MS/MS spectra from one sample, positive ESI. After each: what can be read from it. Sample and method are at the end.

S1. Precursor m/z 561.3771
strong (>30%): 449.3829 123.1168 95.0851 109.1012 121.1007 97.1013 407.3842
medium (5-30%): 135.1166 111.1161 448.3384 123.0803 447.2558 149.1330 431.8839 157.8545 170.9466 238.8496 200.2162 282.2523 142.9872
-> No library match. Formula: undetermined. Small ions: 149.1330 C11H17+, 135.1166 C10H15+, 123.1168 C9H15+, 121.1007 C9H13+, 111.1161 C8H15+, 109.1012 C8H13+, 97.1013 C7H13+, 95.0851 C7H11+. Observed at 43.3 min.

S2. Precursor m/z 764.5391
strong (>30%): 184.0732 [C5H15NO4P+]
medium (5-30%): 339.2897 [C21H39O3+] 93.0696 [C7H9+] 95.0853 [C7H11+] 91.0540 [C7H7+] 185.0778 119.0849 [C9H11+] 401.8021 135.1167 [C10H15+] 109.1019 [C8H13+] 227.1995 [C14H27O2+] 133.1020 [C10H13+] 435.1861 333.2301 91.0238 192.0053 [C5H7NO5P+] 241.2576 304.3704 193.1806 220.0678 238.0362 [C10H8NO6+] 101.0715 130.9361 170.8801 698.3246 103.9562
-> Tentative composition C40H79NO10P+. A better scan would help confirm this. (p = 0.77). Observed at 43.3 min.

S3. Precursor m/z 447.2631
strong (>30%): 391.2034 [C22H32O4P+ loss of C4H8] 363.1718 [C20H28O4P+ loss of C6H12] 307.1091 [C16H20O4P+]
medium (5-30%): 335.1405 [C18H24O4P+] 132.1383 334.2786 334.2350 251.0463 [C12H12O4P+] 133.1416 251.1979 447.2591 135.0807 [C9H11O+] 333.2758 391.2769
weak (<5%): 315.3445 109.1010 [C8H13+] 123.1168 [C9H15+] 429.4171 95.0857 389.3745 137.0963 137.1323 401.3608 314.3416 335.2365 364.3249 105.0337 109.0647 111.1162 167.1049 252.2010 149.0954 97.1008 149.0588 193.0851 316.3482
-> Ion C26H40O4P+, likely [M+H]+ of C26H39O4P; structure open. (p = 0.81). Observed at 43.4 min.

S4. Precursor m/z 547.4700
strong (>30%): 547.4707 [C35H63O4+ precursor]
medium (5-30%): 95.0855 [C7H11+] 109.1012 [C8H13+] 123.1168 [C9H15+] 239.2367 [C16H31O+] 133.1010 [C10H13+] 119.0855 [C9H11+] 217.1947 [C16H25+] 313.2733 [C19H37O3+]
weak (<5%): 97.1011 [C7H13+] 137.1324 [C10H17+] 235.2049 [C16H27O+] 135.1168 [C10H15+] 107.0858 [C8H11+] 161.1323 [C12H17+] 121.1011 [C9H13+] 91.0542 [C7H7+] 123.0805 [C8H11O+] 210.1842 529.5051 147.1166 [C11H15+] 105.0698 [C8H9+] 93.0697 [C7H9+] 111.1173 [C8H15+] 125.1320 [C9H17+] 149.1320 [C11H17+] 227.2096 140.1431 151.1475 [C11H19+] 137.0966 [C9H13O+] 97.0643 [C6H9O+] 163.1482 [C12H19+] 175.1495 106.9290 221.2270 [C16H29+] 129.9287
-> Tentative composition C35H63O4+. Observed at 43.4 min.

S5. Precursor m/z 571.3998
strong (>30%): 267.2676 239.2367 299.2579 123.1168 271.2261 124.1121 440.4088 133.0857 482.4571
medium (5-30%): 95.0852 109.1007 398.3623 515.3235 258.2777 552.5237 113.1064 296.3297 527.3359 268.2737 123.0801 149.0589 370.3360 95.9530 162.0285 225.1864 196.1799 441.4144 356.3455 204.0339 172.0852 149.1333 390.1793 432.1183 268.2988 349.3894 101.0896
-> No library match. Formula: undetermined. Small ions: 149.1333 C11H17+, 124.1121 C8H14N+, 123.1168 C9H15+, 113.1064 C6H13N2+, 109.1007 C8H13+, 95.0852 C7H11+. Observed at 43.5 min.

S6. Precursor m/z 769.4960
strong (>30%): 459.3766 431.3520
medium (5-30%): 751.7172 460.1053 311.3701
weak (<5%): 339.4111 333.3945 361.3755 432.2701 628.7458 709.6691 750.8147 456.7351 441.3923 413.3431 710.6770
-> Tentative composition C40H75NaO10P+. Another ion of the same compound would help confirm this. (p = 0.88). Observed at 43.6 min.

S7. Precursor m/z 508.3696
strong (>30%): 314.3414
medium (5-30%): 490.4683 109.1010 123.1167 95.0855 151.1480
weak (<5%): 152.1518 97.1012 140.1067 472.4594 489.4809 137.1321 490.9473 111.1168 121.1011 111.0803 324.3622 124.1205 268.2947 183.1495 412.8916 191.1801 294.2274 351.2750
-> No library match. Formula: undetermined. Small ions: 151.1480 C11H19+, 123.1167 C9H15+, 109.1010 C8H13+, 95.0855 C7H11+. Observed at 43.7 min.

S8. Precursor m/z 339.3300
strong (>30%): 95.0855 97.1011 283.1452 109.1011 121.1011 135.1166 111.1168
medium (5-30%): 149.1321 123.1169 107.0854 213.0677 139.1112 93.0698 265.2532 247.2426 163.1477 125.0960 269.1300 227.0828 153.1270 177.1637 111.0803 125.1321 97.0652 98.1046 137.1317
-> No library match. Formula: undetermined. Small ions: 135.1166 C10H15+, 125.1321 C9H17+, 123.1169 C9H15+, 121.1011 C9H13+, 111.1168 C8H15+, 109.1011 C8H13+, 107.0854 C8H11+, 97.1011 C7H13+, 97.0652 C6H9O+, 95.0855 C7H11+, 93.0698 C7H9+. Observed at 43.7 min.

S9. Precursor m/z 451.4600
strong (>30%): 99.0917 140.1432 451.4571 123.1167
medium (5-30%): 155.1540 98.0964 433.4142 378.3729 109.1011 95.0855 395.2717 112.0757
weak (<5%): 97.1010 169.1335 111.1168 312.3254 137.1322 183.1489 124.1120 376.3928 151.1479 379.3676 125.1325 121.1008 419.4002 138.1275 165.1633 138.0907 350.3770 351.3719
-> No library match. Tentative formulas, best first: C29H59N2O+, score 0.26. Small ions: 155.1540 C9H19N2+, 140.1432 C9H18N+, 123.1167 C9H15+, 109.1011 C8H13+, 99.0917 C5H11N2+, 98.0964 C6H12N+, 95.0855 C7H11+. Observed at 43.7 min.

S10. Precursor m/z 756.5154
strong (>30%): 184.0730 [C5H15NO4P+]
medium (5-30%): 615.4960 [C39H67O5+] 491.3709 [C30H51O5+] 146.9813 339.2897 [C21H39O3+] 479.3680 [C29H52O3P+] 141.1270 [C9H17O+] 515.4066 [C33H55O4+]
weak (<5%): 95.0854 [C7H11+] 639.3990 [C35H60O8P+] 277.2159 121.1011 123.1167 265.2519 551.4979 164.0081 278.1510 97.1011 107.0856 109.1017 573.4900 231.2115 207.9984 597.4818 698.4789 133.1008 493.4257 266.1499 120.9659 135.0803 93.0697 320.2590 351.2537 303.2304 135.1158 165.1277
-> Tentative composition C41H75NO9P+. Likely class: Glycerophospholipids. (p = 0.82). Observed at 43.7 min.

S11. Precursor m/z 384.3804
strong (>30%): 384.3840 [C24H50NO2+ precursor] 342.3727 [C22H48NO+ loss of C2H2O] 366.3725 [C24H48NO+ loss of H2O] 323.3305 [C22H43O+ loss of C2H7NO] 324.3620 [C22H46N+ loss of C2H4O2]
medium (5-30%): 103.0753 [C5H11O2+] 354.3728 [C23H48NO+ loss of CH2O] 300.3260 [C19H42NO+ loss of C5H8O]
weak (<5%): 272.2942 [C17H38NO+] 301.3290 97.1012 299.1640 298.3105 111.1168 338.3422 350.3781 282.3159 356.3528 313.1805 163.1328 283.3197 355.2272 336.3632 114.0911 95.0855
-> Tentative composition C24H50NO2+. (p = 0.78). Observed at 43.8 min.

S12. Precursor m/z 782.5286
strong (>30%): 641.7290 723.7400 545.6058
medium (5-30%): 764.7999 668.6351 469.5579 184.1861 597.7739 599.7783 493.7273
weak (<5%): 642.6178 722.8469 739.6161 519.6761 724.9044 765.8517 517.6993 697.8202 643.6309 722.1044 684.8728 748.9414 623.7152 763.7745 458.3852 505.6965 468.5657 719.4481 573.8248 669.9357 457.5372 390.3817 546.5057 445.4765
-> Tentative composition C43H77NO9P+. A better scan would help confirm this. Much of the strong signal is not assigned to this ion. Observed at 43.8 min.

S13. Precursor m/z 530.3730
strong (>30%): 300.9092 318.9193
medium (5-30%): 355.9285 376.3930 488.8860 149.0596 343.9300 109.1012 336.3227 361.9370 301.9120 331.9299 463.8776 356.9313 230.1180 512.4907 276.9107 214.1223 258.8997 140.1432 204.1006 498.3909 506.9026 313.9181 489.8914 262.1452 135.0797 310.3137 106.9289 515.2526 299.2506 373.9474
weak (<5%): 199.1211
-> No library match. Formula: undetermined. Small ions: 140.1432 C9H18N+, 109.1012 C8H13+. Observed at 43.8 min.

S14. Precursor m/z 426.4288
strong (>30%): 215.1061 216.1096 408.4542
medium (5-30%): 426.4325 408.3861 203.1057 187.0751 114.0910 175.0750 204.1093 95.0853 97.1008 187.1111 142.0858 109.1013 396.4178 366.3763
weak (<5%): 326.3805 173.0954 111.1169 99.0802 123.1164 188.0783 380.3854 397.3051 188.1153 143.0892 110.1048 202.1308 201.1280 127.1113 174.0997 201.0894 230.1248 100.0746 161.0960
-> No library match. Formula: undetermined. Small ions: 109.1013 C8H13+, 97.1008 C7H13+, 95.0853 C7H11+. Observed at 44.0 min.

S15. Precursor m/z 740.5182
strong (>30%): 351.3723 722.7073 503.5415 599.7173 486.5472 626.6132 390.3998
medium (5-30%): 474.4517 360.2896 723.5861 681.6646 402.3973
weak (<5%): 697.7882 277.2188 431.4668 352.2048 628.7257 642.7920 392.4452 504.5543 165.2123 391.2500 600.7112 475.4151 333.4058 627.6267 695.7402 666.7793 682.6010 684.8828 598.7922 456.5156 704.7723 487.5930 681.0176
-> Ion formula C41H75NO8P+; adduct and structure open. A better scan would help confirm this. Much of the strong signal is not assigned to this ion. Observed at 44.1 min.

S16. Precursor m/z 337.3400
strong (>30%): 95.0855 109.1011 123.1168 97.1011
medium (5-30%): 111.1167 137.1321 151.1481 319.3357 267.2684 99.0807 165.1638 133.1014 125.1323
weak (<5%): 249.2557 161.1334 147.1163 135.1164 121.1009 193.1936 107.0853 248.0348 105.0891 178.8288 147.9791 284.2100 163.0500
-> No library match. Formula: undetermined. Small ions: 137.1321 C10H17+, 133.1014 C10H13+, 125.1323 C9H17+, 123.1168 C9H15+, 111.1167 C8H15+, 109.1011 C8H13+, 97.1011 C7H13+, 95.0855 C7H11+. Observed at 44.1 min.

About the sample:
Source: Homo sapiens
Mass spectrometer: LTQ Orbitrap Velos
Method: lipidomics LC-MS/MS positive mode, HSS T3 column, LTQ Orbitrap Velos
Material: primary human airway epithelial cells
Time: 12 h
Treatment: mock infection
Dataset: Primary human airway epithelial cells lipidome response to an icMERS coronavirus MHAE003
